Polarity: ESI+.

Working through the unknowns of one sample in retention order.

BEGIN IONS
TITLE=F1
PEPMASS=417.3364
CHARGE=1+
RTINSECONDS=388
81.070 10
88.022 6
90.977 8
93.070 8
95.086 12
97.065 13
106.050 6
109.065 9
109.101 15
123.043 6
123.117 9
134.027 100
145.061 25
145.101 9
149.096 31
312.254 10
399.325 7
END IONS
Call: C27H45O3+; most likely C27H44O3 as [M+H]+. No structure assigned. Some main peaks are unassigned, so the spectrum may be mixed.

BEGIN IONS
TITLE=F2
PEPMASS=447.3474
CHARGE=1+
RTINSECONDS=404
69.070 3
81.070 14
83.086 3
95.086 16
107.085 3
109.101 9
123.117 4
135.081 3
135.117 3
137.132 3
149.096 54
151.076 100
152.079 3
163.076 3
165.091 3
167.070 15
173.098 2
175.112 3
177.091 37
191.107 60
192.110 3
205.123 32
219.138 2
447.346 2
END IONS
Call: [M+H]+ of C28H46O4; a weak lead is 13'-Carboxy-gamma-tocopherol, Cc1c(O)cc2c(c1C)OC(C)(CCCC(C)CCCC(C)CCCC(C)C(=O)O)CC2 or something close to it.
Structure candidates for C28H46O4 [M+H]+, most likely first: 13'-Carboxy-gamma-tocopherol, Cc1c(O)cc2c(c1C)OC(C)(CCCC(C)CCCC(C)CCCC(C)C(=O)O)CC2, p=0.57; CC1=C(C)C(=O)C(CCC(C)CCCC(C)CCCC(C)CCCC(C)C(=O)O)=CC1=O, p=0.07; COc1cc(C)c2c(c1)CCC(C)(CCCC(C)CCCC(C)CCCC(C)C(=O)O)O2, p=0.03; other, p=0.33

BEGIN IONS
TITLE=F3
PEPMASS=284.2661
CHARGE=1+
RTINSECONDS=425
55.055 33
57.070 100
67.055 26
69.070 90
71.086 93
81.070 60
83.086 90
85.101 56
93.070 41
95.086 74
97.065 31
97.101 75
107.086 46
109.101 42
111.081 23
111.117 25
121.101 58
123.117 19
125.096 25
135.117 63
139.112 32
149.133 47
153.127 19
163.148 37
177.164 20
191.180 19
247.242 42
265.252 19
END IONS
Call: Best ion formula, uncertain: C18H35O2+. The selected precursor is its M+1 isotope peak.

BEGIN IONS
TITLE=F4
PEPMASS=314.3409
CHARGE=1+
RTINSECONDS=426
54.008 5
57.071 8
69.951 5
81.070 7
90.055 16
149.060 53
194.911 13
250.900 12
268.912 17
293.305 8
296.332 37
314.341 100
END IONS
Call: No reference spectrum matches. No confident formula. Precursor loses H2O to 296.332. Small ions: 90.055 C3H8NO2+, 81.070 C6H9+, 57.071 C4H9+.

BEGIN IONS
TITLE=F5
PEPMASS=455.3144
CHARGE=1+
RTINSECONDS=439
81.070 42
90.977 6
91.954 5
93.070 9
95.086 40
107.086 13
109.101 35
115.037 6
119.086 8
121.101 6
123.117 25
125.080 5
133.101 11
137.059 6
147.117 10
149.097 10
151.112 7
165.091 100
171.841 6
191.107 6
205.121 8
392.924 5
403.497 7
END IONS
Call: [M+H]+ of C29H42O4; a weak lead is 13'-carboxy-alpha-tocotrienol, CC(=CCCC(C)=CCCC1(C)CCc2c(C)c(O)c(C)c(C)c2O1)CCC=C(C)C(=O)O or something close to it.
Structure candidates for C29H42O4 [M+H]+, most likely first: 13'-carboxy-alpha-tocotrienol, CC(=CCCC(C)=CCCC1(C)CCc2c(C)c(O)c(C)c(C)c2O1)CCC=C(C)C(=O)O, p=0.36; CC(=CCCC1(C)CCc2cc(O)c(C)c(C)c2O1)CCC=C(C)CC(C)C=C(C)C(=O)O, p=0.07; other, p=0.57

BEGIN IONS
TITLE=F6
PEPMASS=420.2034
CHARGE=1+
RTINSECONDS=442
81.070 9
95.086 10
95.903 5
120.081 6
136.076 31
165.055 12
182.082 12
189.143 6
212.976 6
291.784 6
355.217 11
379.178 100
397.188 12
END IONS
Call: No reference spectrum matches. No confident formula. Small ions: 120.081 C8H10N+, 95.086 C7H11+, 81.070 C6H9+.

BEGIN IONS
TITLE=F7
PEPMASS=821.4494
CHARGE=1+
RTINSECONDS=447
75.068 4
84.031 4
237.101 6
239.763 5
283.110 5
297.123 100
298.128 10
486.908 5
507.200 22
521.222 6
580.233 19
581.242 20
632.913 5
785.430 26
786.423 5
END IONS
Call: Fragment formulas: 785.430 C48H57N4O6+, 507.200 C29H31O8+, 297.123 C17H17N2O3+. C48H61N4O8+; most likely C48H60N4O8 as [M+H]+. No structure assigned.

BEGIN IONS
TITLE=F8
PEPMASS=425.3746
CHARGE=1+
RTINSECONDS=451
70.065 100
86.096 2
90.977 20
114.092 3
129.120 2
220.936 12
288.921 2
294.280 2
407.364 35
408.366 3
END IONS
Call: Best ion formula, uncertain: C25H49N2O3+.

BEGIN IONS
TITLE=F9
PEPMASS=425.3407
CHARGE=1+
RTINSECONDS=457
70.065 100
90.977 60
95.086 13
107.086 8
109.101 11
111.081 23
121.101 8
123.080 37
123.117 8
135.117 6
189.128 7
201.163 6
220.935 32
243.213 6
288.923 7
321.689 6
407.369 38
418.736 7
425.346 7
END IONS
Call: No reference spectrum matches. No confident formula. Small ions: 111.081 C7H11O+, 95.086 C7H11+, 70.065 C4H8N+. Possible markers: 70.065 (proline immonium).

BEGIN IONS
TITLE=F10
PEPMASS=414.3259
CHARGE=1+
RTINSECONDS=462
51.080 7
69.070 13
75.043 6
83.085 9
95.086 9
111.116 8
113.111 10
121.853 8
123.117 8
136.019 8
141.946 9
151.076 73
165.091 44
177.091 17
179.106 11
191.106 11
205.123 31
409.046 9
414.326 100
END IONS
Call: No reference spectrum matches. No confident formula. Small ions: 95.086 C7H11+, 83.085 C6H11+, 69.070 C5H9+.

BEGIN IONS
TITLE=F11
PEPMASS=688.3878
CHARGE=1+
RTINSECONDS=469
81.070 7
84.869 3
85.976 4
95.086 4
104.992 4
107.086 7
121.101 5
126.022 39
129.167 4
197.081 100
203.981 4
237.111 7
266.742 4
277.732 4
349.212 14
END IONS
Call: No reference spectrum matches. No confident formula. Small ions: 121.101 C9H13+, 107.086 C8H11+, 81.070 C6H9+.

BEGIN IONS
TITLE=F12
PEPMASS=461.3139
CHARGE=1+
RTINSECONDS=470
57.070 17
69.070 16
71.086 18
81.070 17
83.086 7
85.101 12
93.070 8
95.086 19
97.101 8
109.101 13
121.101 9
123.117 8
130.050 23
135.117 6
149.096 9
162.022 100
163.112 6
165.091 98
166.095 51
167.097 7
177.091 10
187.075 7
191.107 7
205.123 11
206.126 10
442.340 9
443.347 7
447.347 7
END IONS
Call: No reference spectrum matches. No confident formula. Small ions: 130.050 C5H8NO3+, 95.086 C7H11+, 71.086 C5H11+.

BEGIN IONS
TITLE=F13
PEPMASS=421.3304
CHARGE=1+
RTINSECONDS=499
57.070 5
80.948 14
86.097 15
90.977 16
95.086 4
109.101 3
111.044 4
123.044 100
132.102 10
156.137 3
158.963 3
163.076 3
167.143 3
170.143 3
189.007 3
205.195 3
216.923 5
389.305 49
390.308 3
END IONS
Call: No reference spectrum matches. No confident formula. Precursor loses CH4O to 389.305. Small ions: 132.102 C6H14NO2+, 86.097 C5H12N+, 57.070 C4H9+.

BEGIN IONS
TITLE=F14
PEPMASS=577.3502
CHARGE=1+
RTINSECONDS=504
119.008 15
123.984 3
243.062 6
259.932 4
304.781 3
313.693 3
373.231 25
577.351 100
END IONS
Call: Best ion formula, uncertain: C34H50NaO6+. Another ion of the same compound would help confirm this.

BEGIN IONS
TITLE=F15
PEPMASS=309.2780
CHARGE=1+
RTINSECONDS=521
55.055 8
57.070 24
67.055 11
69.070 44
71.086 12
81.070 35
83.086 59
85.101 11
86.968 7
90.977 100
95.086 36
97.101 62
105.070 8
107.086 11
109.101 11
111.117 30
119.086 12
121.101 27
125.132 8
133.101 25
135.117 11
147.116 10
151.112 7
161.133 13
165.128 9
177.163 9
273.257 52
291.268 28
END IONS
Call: Ion formula C20H37O2+; adduct and structure open.
